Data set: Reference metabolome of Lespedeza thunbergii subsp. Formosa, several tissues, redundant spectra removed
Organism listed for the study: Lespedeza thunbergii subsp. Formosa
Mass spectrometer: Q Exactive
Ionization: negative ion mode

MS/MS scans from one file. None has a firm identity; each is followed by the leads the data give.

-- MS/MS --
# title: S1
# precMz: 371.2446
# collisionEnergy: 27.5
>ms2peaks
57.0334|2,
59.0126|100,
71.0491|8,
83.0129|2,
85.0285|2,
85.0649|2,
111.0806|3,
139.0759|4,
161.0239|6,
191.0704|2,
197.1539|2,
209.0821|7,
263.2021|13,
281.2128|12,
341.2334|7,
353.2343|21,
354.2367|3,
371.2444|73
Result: Tentative composition C20H35O6-.

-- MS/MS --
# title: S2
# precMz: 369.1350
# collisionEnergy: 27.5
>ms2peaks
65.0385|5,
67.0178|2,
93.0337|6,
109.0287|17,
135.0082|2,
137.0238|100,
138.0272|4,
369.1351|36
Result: Formula: undetermined. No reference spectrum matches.

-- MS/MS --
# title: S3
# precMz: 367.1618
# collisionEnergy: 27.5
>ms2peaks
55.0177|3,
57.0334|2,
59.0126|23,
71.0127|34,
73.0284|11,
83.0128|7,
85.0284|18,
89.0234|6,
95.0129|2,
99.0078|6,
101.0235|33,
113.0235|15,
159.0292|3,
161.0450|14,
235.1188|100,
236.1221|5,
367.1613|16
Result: Mass differences fit C5H8O4 to 235.1188. Tentative formulas, best first: C16H23N4O6- (94% of fragment height). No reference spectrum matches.

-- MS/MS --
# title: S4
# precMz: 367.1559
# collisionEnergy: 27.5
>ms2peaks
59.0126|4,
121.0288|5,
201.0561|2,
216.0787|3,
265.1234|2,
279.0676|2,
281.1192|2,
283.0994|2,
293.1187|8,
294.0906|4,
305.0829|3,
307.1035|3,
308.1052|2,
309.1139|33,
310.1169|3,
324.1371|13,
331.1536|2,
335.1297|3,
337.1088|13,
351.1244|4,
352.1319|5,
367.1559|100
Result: Tentative composition C22H23O5-. (p = 0.53).
Peak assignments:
- 121.0288 = C7H5O2-
- 201.0561 = C12H9O3-
- 265.1234 = C18H17O2-
- 279.0676 = C17H11O4- (loss of C5H12O)
- 281.1192 = C18H17O3- (loss of C4H6O2)
- 293.1187 = C19H17O3- (loss of C3H6O2)
- 294.0906 = C18H14O4-•
- 305.0829 = C19H13O4- (loss of C3H10O)
- 309.1139 = C19H17O4- (loss of C3H6O)
- 324.1371 = C20H20O4-•
- 335.1297 = C21H19O4- (loss of CH4O)
- 337.1088 = C20H17O5- (loss of C2H6)
- 351.1244 = C21H19O5- (loss of CH4)
- 352.1319 = C21H20O5-•
- 367.1559 = C22H23O5- precursor

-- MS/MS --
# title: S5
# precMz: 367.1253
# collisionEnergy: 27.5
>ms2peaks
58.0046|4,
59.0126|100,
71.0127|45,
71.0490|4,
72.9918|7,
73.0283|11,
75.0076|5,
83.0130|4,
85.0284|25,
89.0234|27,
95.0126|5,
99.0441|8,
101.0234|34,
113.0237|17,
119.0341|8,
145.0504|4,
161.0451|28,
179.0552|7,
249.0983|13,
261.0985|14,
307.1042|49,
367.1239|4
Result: Mass differences fit C2H4O2 to 307.1042. Tentative formulas, best first: C15H19N4O7- (90% of fragment height). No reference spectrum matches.

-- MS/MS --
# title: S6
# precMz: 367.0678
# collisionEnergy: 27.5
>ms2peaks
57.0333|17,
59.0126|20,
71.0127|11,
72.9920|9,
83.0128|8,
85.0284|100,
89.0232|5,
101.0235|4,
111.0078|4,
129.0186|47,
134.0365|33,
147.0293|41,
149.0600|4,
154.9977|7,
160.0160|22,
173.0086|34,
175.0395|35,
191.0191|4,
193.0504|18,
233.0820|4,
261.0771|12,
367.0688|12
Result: Tentative formulas, best first: C17H11N4O6- (90% of fragment height). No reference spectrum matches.

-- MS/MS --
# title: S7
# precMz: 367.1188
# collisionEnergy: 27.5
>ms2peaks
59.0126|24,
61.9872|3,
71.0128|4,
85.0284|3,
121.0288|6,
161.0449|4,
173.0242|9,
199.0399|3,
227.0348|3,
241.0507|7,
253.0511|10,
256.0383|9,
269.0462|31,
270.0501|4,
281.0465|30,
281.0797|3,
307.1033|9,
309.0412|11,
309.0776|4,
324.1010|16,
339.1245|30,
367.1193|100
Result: Tentatively Ebenfuran III, COc1cc2oc(-c3ccc(O)cc3O)c(C=O)c2c(O)c1CC=C(C)C or a related isomer (C21H20O6, [M-H]-). (p = 0.52).
Peak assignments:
- 121.0288 = C7H5O2-
- 161.0449 = C6H9O5-
- 199.0399 = C12H7O3-
- 227.0348 = C13H7O4-
- 241.0507 = C14H9O4-
- 253.0511 = C15H9O4-
- 256.0383 = C14H8O5-•
- 269.0462 = C15H9O5- (loss of C6H10O)
- 281.0465 = C16H9O5- (loss of C5H10O)
- 309.0412 = C17H9O6- (loss of C4H10)
- 309.0776 = C18H13O5- (loss of C3H6O)
- 324.1010 = C19H16O5-•
- 339.1245 = C20H19O5- (loss of CO)
- 367.1193 = C21H19O6- precursor
Candidates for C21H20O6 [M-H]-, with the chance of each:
- 30% Glycycoumarin, COc1c(CC=C(C)C)c(O)cc2oc(=O)c(-c3ccc(O)cc3O)cc12
- 20% Ebenfuran III, COc1cc2oc(-c3ccc(O)cc3O)c(C=O)c2c(O)c1CC=C(C)C
- 50% not listed

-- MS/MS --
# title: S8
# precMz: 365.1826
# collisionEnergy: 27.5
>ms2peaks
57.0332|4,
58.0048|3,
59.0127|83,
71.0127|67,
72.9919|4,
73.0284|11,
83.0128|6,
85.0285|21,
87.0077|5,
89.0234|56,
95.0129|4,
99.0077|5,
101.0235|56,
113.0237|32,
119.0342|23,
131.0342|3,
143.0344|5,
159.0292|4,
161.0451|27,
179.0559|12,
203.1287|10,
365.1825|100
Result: Tentative formulas, best first: C17H25N4O5- (87% of fragment height). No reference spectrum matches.
